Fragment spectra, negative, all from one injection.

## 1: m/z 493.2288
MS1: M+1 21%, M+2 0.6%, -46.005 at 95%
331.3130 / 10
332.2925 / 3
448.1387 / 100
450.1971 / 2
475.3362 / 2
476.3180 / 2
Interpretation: Tentative composition C22H37O12-. Another ion of the same compound would help confirm this. Some main peaks are unassigned, so the spectrum may be mixed. Elutes at 53.4 min. CE 35.

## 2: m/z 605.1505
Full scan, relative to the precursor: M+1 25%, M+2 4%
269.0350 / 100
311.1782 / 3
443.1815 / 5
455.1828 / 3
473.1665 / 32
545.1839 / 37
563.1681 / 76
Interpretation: Tentative composition C28H29O15-. This scan alone may not settle the call. Some main peaks are unassigned, so the spectrum may be mixed. Elutes at 53.5 min. CE 35.

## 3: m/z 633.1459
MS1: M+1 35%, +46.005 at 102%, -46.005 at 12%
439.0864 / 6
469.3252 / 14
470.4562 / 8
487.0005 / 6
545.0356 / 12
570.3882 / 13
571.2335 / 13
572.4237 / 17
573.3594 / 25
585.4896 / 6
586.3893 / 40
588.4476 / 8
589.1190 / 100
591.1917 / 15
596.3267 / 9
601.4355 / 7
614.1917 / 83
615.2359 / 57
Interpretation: Tentative composition C29H29O16-. Some main peaks are unassigned, so the spectrum may be mixed. Elutes at 53.6 min. CE 35.

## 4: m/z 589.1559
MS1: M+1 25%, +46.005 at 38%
253.0719 / 100 "C12H13O6-"
295.0768 / 16 "C21H11O2-"
457.0543 / 3
546.6772 / 5
547.3347 / 9
Interpretation: Tentative composition C28H29O14-. Estimated probability 0.61. Elutes at 53.6 min. CE 35.

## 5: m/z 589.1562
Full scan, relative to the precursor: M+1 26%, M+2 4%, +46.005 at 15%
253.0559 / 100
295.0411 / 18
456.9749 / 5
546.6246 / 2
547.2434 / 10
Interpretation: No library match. Formula candidates: C28H29O14-, score 0.88. The first would be C28H30O14 as [M-H]-. Elutes at 53.6 min. CE 35.

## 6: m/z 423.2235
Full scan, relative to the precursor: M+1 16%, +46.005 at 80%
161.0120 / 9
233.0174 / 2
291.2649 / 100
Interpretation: Tentative composition C19H35O10-. Another ion of the same compound would help confirm this. Some main peaks are unassigned, so the spectrum may be mixed. Elutes at 53.7 min. CE 35.

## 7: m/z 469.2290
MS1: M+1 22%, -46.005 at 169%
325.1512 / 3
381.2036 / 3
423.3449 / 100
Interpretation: Tentative composition C20H37O12-. This scan alone may not settle the call. Some main peaks are unassigned, so the spectrum may be mixed. Elutes at 53.8 min. CE 35.

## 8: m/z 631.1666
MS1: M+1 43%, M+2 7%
287.1789 / 2
323.1580 / 8
325.1976 / 12 "C25H25-"
365.1103 / 6 "C14H21O11-"
367.1954 / 3
405.2538 / 7
409.2437 / 3
443.3419 / 4
467.2421 / 12
469.1151 / 100 "C24H21O10-"
487.0952 / 41
525.2106 / 3
529.1143 / 22 "C29H21O10-"
569.2712 / 40
571.1011 / 7
587.2430 / 8
589.2726 / 7
613.1299 / 24
Interpretation: Tentative composition C30H31O15-. Estimated probability 0.59. Elutes at 53.9 min. CE 35.

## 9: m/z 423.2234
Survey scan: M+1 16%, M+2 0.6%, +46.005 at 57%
160.9389 / 11
233.1049 / 3
291.1231 / 100 "C16H19O5-"
292.2033 / 28 "C18H28O3-•"
293.2249 / 2
Interpretation: Tentative composition C19H35O10-. Another ion of the same compound would help confirm this. Estimated probability 0.80. Elutes at 53.9 min. CE 35.

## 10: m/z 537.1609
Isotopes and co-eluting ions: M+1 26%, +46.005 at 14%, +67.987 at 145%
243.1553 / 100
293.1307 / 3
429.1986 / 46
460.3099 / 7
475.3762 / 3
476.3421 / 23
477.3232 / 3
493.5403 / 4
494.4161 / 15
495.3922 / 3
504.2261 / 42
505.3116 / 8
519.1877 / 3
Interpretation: Tentative composition C25H29O13-. This scan alone may not settle the call. Some main peaks are unassigned, so the spectrum may be mixed. Elutes at 54.0 min. CE 35.

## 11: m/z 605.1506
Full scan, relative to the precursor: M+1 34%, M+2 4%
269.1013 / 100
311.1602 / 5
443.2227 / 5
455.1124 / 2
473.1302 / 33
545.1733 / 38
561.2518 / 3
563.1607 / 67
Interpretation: Tentative composition C28H29O15-. This scan alone may not settle the call. Elutes at 54.1 min. CE 35.

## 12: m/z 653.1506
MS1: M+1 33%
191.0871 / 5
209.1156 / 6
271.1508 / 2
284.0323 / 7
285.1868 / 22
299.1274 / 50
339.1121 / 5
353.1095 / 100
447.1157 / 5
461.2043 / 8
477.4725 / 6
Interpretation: Tentative composition C32H29O15-. Elutes at 54.1 min. CE 35.

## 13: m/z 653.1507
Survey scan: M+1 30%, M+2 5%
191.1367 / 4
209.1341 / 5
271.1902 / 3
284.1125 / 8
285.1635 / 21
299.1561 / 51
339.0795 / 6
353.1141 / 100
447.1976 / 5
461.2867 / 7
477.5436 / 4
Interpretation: Tentative composition C32H29O15-. This scan alone may not settle the call. Some main peaks are unassigned, so the spectrum may be mixed. Elutes at 54.1 min. CE 35.

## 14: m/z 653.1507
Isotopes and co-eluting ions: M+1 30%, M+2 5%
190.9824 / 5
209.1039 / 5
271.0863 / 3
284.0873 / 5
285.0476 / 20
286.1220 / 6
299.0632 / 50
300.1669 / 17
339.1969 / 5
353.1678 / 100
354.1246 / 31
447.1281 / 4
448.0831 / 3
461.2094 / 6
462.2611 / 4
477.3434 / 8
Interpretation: Tentative composition C32H29O15-. This scan alone may not settle the call. Some main peaks are unassigned, so the spectrum may be mixed. Elutes at 54.1 min. CE 35.

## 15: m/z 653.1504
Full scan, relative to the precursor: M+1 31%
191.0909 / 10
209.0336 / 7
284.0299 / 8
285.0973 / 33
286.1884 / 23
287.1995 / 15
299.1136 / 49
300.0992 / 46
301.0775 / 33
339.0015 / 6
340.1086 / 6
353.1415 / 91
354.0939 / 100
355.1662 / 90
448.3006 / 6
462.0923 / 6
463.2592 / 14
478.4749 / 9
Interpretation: Tentative composition C32H28F3N4O4S2-. This scan alone may not settle the call. Elutes at 54.2 min. CE 35.

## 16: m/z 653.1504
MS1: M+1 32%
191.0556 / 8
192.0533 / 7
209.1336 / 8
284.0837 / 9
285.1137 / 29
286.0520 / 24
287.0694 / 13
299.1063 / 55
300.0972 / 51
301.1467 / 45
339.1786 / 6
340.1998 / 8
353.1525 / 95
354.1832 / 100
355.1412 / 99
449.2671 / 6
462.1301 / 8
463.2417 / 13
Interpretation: Tentative composition C32H28F3N4O4S2-. This scan alone may not settle the call. Estimated probability 0.73. Elutes at 54.2 min. CE 35.
Possible structures for C32H29F3N4O4S2 [M-H]- (probability): 0.11 CCCCc1nn(-c2ccccc2C(F)(F)F)c(=O)n1Cc1ccc(-c2ccccc2S(=O)(=O)NC(=O)c2sccc2C)cc1; 0.08 CCCCc1nn(-c2ccccc2C(F)(F)F)c(=O)n1Cc1ccc(-c2ccccc2S(=O)(=O)NC(=O)c2ccc(C)s2)cc1; 0.81 not listed

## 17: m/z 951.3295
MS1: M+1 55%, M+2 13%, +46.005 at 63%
295.1512 / 15
299.1321 / 10
355.1229 / 22
397.2169 / 9 "C28H29O2-"
433.2611 / 100 "C25H37O6-"
553.7740 / 4
661.0633 / 3
731.5185 / 2
775.2415 / 15
777.8527 / 3
806.3556 / 2
933.3977 / 3
Interpretation: Tentative composition C48H55O20-. Estimated probability 0.52. Elutes at 54.3 min. CE 35.

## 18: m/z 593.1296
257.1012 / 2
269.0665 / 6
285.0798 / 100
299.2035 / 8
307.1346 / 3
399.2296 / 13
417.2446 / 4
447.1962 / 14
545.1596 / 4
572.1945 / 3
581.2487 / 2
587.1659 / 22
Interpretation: Tentative composition C30H24F3N4O2S2-. Another ion of the same compound would help confirm this. Estimated probability 0.68. The spectrum may be mixed. Elutes at 54.4 min. CE 35.

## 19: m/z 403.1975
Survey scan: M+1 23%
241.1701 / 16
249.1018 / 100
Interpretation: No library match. Formula candidates: C20H27N4O5-, score 0.09. Elutes at 54.4 min. CE 35.

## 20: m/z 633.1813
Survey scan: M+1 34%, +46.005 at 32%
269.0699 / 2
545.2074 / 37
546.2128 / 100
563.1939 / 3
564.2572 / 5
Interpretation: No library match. Formula candidates: C38H28F3N2O2S-, score 0.25. Elutes at 54.5 min. CE 35.

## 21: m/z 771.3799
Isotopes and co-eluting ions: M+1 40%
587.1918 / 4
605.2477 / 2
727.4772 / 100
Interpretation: Tentative composition C38H59O16-. Some main peaks are unassigned, so the spectrum may be mixed. Elutes at 54.6 min. CE 35.

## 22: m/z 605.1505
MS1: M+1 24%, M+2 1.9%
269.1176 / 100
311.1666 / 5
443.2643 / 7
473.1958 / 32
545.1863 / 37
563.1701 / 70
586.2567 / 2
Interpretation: Tentative composition C28H29O15-. This scan alone may not settle the call. Some main peaks are unassigned, so the spectrum may be mixed. Elutes at 54.6 min. CE 35.

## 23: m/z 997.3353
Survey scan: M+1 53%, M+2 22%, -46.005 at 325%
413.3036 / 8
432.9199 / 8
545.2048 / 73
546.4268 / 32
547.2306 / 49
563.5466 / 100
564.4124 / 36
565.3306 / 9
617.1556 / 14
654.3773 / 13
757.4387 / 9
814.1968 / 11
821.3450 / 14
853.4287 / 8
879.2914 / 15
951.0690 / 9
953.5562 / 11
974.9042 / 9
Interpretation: Tentative composition C37H61N2O29-. Some main peaks are unassigned, so the spectrum may be mixed. Elutes at 54.7 min. CE 35.

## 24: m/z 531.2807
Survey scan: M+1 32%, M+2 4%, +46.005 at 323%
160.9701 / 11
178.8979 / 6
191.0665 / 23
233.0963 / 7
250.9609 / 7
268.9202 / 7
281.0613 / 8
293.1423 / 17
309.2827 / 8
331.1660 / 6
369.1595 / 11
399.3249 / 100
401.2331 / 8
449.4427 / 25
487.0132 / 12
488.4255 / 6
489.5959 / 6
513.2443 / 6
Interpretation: Tentative composition C26H43O11-. Another ion of the same compound would help confirm this. Some main peaks are unassigned, so the spectrum may be mixed. Elutes at 54.7 min. CE 35.

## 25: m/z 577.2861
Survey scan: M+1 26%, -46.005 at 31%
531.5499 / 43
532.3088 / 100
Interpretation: The ion is C27H45O13-. This scan alone may not settle the call. Some main peaks are unassigned, so the spectrum may be mixed. Elutes at 54.7 min. CE 35.

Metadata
Listed for the study as a whole: Petroselinum crispum, blank sample
Mass spectrometer: LTQ-FT (Thermo Fisher Scientific)
Sample metadata: cultivar: Paramount; organism: Petroselinum crispum; treatment: greenhouse grown; tissue: shoot
Title: LC-MS analysis of parsley
